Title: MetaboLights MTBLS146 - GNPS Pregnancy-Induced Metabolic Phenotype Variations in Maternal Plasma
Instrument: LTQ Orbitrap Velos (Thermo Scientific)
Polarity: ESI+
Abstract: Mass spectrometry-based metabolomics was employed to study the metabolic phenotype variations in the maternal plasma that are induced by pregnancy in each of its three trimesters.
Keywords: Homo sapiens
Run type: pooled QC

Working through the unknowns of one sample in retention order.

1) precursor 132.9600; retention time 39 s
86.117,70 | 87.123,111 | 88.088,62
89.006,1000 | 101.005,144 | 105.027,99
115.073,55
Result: Likely inorganic or metal-containing ion. A better scan would help confirm this.

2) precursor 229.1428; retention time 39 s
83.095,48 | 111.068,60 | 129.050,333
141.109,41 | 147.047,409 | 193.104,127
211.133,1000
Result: Ion formula probably C12H21O4+. A better scan would help confirm this.
Peaks: 211.133 C12H19O3+ (H2O lost)

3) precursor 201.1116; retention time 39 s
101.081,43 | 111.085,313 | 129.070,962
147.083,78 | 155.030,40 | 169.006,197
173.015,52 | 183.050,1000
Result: Ion formula probably C10H17O4+. A better scan would help confirm this. Much of the strong signal is not assigned to this ion.

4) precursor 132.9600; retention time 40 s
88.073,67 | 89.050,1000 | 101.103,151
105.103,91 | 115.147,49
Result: Likely inorganic or metal-containing ion. A better scan would help confirm this.

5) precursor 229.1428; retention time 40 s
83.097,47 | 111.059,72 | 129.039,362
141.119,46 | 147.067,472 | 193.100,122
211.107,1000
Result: Ion formula probably C12H21O4+. A better scan would help confirm this. Much of the strong signal is not assigned to this ion.

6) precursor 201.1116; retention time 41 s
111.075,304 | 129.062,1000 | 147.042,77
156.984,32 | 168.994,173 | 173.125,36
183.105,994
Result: Ion formula probably C10H17O4+. A better scan would help confirm this. Much of the strong signal is not assigned to this ion.

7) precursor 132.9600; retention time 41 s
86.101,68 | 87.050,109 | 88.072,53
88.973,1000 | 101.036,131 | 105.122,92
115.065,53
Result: Likely inorganic or metal-containing ion. A better scan would help confirm this.

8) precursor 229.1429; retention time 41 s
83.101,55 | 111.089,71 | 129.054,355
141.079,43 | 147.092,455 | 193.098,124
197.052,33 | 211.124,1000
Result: Ion formula probably C12H21O4+. A better scan would help confirm this. Much of the strong signal is not assigned to this ion.

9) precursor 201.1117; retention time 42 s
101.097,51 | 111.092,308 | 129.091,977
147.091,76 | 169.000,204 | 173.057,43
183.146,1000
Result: Ion formula probably C10H17O4+. A better scan would help confirm this. Much of the strong signal is not assigned to this ion.

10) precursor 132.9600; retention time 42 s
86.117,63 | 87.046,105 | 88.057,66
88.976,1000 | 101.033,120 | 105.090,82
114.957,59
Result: Likely inorganic or metal-containing ion. A better scan would help confirm this.

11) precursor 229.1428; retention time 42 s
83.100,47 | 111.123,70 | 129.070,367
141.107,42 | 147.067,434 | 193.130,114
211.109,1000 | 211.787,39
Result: Ion formula probably C12H21O4+. A better scan would help confirm this. Much of the strong signal is not assigned to this ion.

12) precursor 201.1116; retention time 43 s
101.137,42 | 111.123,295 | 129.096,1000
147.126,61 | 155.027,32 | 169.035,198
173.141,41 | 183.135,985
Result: Ion formula probably C10H17O4+. A better scan would help confirm this. Much of the strong signal is not assigned to this ion.

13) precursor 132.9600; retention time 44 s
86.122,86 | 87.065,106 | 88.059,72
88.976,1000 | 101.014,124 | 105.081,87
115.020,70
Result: Likely inorganic or metal-containing ion. A better scan would help confirm this.

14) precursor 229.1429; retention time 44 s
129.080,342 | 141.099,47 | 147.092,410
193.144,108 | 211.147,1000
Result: The ion is C12H21O4+. A better scan would help confirm this. Much of the strong signal is not assigned to this ion.

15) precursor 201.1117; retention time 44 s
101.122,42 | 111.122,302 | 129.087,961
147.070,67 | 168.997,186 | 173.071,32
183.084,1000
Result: Ion formula probably C10H17O4+. A better scan would help confirm this. Much of the strong signal is not assigned to this ion.

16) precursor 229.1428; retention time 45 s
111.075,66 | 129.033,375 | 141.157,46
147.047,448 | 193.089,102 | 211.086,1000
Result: Ion formula probably C12H21O4+. A better scan would help confirm this. Much of the strong signal is not assigned to this ion.

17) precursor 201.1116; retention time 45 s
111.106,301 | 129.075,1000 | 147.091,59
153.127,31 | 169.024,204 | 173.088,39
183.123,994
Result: Ion formula probably C10H17O4+. A better scan would help confirm this. Much of the strong signal is not assigned to this ion.

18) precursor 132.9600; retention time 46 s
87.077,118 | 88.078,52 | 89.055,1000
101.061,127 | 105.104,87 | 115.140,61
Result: Likely inorganic or metal-containing ion. A better scan would help confirm this.

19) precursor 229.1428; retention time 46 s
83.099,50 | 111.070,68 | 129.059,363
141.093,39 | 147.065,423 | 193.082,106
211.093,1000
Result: Ion formula probably C12H21O4+. A better scan would help confirm this. Much of the strong signal is not assigned to this ion.

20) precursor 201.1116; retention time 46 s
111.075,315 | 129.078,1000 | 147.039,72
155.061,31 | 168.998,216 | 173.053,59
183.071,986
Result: Ion formula probably C10H17O4+. A better scan would help confirm this. Much of the strong signal is not assigned to this ion.

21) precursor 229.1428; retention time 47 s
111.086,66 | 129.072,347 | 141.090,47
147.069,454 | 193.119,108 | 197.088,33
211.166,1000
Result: Ion formula probably C12H21O4+. A better scan would help confirm this. Much of the strong signal is not assigned to this ion.

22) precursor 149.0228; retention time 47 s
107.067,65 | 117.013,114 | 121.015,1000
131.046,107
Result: Ion formula probably C8H5O3+. A better scan would help confirm this. Much of the strong signal is not assigned to this ion.

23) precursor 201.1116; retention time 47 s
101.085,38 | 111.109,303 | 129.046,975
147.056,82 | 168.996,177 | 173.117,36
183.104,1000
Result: Ion formula probably C10H17O4+. A better scan would help confirm this. Much of the strong signal is not assigned to this ion.

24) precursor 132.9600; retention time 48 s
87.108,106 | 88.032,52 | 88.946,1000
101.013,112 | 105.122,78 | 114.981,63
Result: Likely inorganic or metal-containing ion. A better scan would help confirm this.

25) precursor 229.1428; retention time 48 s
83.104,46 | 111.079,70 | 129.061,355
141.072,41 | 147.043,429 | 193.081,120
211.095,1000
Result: Ion formula probably C12H21O4+. A better scan would help confirm this. Much of the strong signal is not assigned to this ion.

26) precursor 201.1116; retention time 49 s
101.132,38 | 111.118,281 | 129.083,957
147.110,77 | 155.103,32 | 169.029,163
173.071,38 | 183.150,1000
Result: Ion formula probably C10H17O4+. A better scan would help confirm this. Much of the strong signal is not assigned to this ion.

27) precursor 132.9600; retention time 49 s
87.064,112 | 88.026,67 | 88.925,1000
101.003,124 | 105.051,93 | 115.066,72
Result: Likely inorganic or metal-containing ion.

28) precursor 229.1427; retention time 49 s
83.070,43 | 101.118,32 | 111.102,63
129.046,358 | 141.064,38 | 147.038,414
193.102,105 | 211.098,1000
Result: Ion formula probably C12H21O4+. A better scan would help confirm this. Much of the strong signal is not assigned to this ion.

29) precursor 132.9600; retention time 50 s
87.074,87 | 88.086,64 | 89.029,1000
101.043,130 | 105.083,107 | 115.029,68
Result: Likely inorganic or metal-containing ion. A better scan would help confirm this.
